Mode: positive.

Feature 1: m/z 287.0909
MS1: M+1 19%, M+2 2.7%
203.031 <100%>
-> Ion formula probably C16H15O5+. This scan alone may not settle the call. Much of the strong signal is not assigned to this ion. Observed at 75.6 min. CE 35.

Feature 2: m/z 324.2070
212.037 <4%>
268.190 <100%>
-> Ion formula probably C20H26N3O+. This scan alone may not settle the call. Much of the strong signal is not assigned to this ion. Observed at 80.3 min. CE 35.

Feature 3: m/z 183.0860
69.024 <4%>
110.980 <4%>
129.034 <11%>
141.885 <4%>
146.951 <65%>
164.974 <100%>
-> Ion formula probably C6H15O6+. Much of the strong signal is not assigned to this ion. Observed at 78.5 min. CE 35.

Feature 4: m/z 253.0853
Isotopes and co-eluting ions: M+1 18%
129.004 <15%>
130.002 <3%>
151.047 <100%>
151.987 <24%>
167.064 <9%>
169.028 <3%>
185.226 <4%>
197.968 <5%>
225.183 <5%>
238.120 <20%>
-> Formula candidates: C8H17N2O5S+ (46% of fragment height). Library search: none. Observed at 73.3 min. CE 35.

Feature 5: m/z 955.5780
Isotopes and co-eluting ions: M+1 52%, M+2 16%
337.320 <13%> (C21H41N2O+)
460.306 <10%> (C27H42NO5+)
478.287 <100%>
826.215 <4%>
-> Tentatively the lipid LPE 18:2 (C23H44NO7P, [2M+H]+). Another ion of the same compound would help confirm this. Observed at 79.7 min. CE 35.

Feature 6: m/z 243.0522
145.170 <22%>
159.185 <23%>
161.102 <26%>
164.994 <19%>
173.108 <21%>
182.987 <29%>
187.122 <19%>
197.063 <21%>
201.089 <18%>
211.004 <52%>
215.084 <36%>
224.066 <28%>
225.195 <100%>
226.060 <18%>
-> No confident formula. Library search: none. Observed at 71.7 min. CE 35.

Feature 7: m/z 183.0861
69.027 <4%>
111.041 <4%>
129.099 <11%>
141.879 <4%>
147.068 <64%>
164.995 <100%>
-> Ion formula probably C6H15O6+. Much of the strong signal is not assigned to this ion. Observed at 69.4 min. CE 35.

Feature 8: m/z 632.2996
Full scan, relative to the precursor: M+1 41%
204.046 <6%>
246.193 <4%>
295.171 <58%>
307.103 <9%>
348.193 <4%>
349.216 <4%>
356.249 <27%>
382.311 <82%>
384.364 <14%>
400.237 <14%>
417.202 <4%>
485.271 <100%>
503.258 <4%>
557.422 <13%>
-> Formula candidates: C32H46N3O8S+ (89% of fragment height). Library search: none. Observed at 69.9 min. CE 35.

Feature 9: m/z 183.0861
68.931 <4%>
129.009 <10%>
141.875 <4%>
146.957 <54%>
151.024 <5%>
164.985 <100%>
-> Ion formula probably C6H15O6+. This scan alone may not settle the call. Much of the strong signal is not assigned to this ion. Observed at 77.1 min. CE 35.

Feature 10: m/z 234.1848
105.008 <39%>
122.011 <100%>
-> Ion formula probably C15H24NO+. This scan alone may not settle the call. Much of the strong signal is not assigned to this ion. Observed at 80.1 min. CE 35.

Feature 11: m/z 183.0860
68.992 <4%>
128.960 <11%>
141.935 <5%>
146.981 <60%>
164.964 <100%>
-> Ion formula probably C6H15O6+. This scan alone may not settle the call. Much of the strong signal is not assigned to this ion. Observed at 77.5 min. CE 35.

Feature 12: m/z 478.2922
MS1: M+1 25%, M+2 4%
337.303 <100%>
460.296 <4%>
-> Ion formula probably C23H45NO7P+. Observed at 78.5 min. CE 35.

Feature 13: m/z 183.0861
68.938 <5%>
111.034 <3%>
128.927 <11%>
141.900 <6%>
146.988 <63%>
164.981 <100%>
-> Ion formula probably C6H15O6+. Much of the strong signal is not assigned to this ion. Observed at 80.2 min. CE 35.

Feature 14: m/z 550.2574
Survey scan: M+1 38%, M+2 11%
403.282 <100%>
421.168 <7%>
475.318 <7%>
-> Formula candidates: C27H40N3O7S+ (78% of fragment height). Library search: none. Observed at 72.0 min. CE 35.

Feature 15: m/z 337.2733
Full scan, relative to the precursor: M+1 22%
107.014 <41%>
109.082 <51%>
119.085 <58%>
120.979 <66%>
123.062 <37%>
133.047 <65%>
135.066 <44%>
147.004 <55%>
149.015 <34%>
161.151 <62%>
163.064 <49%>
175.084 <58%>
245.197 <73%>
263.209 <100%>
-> Ion formula probably C21H37O3+. Much of the strong signal is not assigned to this ion. Observed at 78.3 min. CE 35.

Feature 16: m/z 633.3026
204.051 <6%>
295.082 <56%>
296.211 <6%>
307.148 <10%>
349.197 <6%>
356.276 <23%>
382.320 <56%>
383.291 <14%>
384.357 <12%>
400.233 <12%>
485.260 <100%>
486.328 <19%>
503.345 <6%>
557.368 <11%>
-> Formula candidates: C27H50N2NaO11S+ (91% of fragment height). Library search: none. Observed at 69.8 min. CE 35.

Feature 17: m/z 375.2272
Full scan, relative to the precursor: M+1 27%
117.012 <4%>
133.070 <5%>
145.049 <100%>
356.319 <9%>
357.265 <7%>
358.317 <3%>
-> Formula candidates: C21H31N2O4+ (34% of fragment height). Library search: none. Observed at 71.8 min. CE 35.

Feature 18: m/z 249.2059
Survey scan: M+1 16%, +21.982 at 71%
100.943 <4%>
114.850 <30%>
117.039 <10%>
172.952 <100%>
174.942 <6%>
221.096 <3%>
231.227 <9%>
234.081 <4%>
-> Likely inorganic or metal-containing ion. This scan alone may not settle the call. Observed at 72.6 min. CE 35.

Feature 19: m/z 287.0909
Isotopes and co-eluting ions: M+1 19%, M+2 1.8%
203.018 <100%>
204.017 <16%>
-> Ion formula probably C16H15O5+. This scan alone may not settle the call. Much of the strong signal is not assigned to this ion. Observed at 75.3 min. CE 35.

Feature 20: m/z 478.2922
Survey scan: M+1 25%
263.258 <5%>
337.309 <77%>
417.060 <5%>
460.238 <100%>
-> Ion formula probably C23H45NO7P+. This scan alone may not settle the call. Much of the strong signal is not assigned to this ion. Observed at 79.5 min. CE 35.

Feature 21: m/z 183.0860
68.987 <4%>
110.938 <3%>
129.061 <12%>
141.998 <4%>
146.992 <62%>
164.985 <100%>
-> Ion formula probably C6H15O6+. This scan alone may not settle the call. Much of the strong signal is not assigned to this ion. Observed at 72.6 min. CE 35.

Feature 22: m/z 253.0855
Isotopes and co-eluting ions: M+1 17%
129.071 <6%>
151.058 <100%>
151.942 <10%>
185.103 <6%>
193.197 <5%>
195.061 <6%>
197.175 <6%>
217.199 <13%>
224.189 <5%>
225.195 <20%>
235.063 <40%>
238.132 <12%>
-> Ion formula probably C16H13O3+. This scan alone may not settle the call. Much of the strong signal is not assigned to this ion. Observed at 77.7 min. CE 35.

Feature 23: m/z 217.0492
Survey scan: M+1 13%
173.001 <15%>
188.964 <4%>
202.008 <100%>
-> Ion formula probably C12H9O4+. This scan alone may not settle the call. Much of the strong signal is not assigned to this ion. Observed at 71.7 min. CE 35.

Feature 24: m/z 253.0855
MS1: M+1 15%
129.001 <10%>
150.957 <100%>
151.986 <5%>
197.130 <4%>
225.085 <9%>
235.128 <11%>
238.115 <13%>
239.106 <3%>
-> Ion formula probably C16H13O3+. This scan alone may not settle the call. Much of the strong signal is not assigned to this ion. Observed at 74.4 min. CE 35.

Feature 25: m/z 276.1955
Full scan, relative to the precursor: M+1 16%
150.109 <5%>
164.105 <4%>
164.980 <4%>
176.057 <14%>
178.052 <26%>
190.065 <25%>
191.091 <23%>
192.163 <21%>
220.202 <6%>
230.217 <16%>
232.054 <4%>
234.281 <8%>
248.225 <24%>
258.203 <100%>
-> Ion formula probably C17H26NO2+. Much of the strong signal is not assigned to this ion. Observed at 80.8 min. CE 35.

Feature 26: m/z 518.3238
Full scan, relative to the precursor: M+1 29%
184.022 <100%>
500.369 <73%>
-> Ion formula probably C26H49NO7P+. This scan alone may not settle the call. Observed at 76.8 min. CE 35.

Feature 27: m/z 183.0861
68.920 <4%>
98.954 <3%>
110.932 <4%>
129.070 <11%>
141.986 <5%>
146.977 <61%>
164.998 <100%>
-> Likely inorganic or metal-containing ion. This scan alone may not settle the call. Observed at 75.8 min. CE 35.

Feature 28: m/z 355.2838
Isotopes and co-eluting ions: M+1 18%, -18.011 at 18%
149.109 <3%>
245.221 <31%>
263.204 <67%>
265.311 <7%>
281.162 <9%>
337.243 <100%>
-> Ion formula probably C21H39O4+. This scan alone may not settle the call. Much of the strong signal is not assigned to this ion. Observed at 75.9 min. CE 35.

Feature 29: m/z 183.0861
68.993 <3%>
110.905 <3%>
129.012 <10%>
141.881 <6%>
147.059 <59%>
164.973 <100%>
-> Ion formula probably C6H15O6+. This scan alone may not settle the call. Much of the strong signal is not assigned to this ion. Observed at 73.6 min. CE 35.

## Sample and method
Listed for the study as a whole: Petroselinum crispum, blank sample
MS platform: LTQ-FT (Thermo Fisher Scientific)
Run details: cultivar: Paramount; treatment: cultivation shelf grown; organism: Petroselinum crispum
Title: LC-MS analysis of parsley
Repository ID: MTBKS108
